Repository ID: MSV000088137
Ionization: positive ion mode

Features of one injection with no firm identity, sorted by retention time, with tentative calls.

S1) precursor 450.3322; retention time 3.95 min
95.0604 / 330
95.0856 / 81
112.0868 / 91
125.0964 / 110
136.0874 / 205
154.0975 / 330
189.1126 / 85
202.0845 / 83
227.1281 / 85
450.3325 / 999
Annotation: Small ions: 154.0975 C7H12N3O+, 136.0874 C7H10N3+, 125.0964 C8H13O+, 112.0868 C5H10N3+, 95.0856 C7H11+, 95.0604 C5H7N2+. Formula candidates: C25H44N3O4+, score 0.38.

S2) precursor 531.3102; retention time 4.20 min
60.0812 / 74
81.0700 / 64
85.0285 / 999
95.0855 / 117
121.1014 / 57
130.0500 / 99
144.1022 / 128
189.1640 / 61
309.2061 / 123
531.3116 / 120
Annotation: Ion formula probably C26H47N2O7S+. Another ion of the same compound would help confirm this. Estimated probability 0.71.

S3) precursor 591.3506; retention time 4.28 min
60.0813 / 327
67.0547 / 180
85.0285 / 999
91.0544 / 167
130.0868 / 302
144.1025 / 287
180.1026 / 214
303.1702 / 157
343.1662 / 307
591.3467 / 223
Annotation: Small ions: 144.1025 C7H14NO2+, 130.0868 C6H12NO2+, 91.0544 C7H7+, 85.0285 C4H5O2+, 67.0547 C5H7+, 60.0813 C3H10N+.

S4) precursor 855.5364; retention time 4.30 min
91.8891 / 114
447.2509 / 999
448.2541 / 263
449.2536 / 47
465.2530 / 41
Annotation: Ion formula probably C48H80KO10+. Another ion of the same compound would help confirm this. Estimated probability 0.76.

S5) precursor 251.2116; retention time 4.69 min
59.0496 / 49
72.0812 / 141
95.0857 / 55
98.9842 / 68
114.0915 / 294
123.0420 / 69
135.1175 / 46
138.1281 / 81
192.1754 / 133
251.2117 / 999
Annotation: Assigned ions: 114.0915 C6H12NO+, 72.0812 C4H10N+. Ion formula probably C15H27N2O+. Estimated probability 0.74.

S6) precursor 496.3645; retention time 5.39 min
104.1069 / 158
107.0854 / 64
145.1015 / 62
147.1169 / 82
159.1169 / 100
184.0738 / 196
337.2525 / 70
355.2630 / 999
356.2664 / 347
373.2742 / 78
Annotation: Main product ions: 159.1169 C12H15+, 147.1169 C11H15+, 107.0854 C8H11+. Ion formula probably C28H50NO6+. Much of the strong signal is not assigned to this ion.
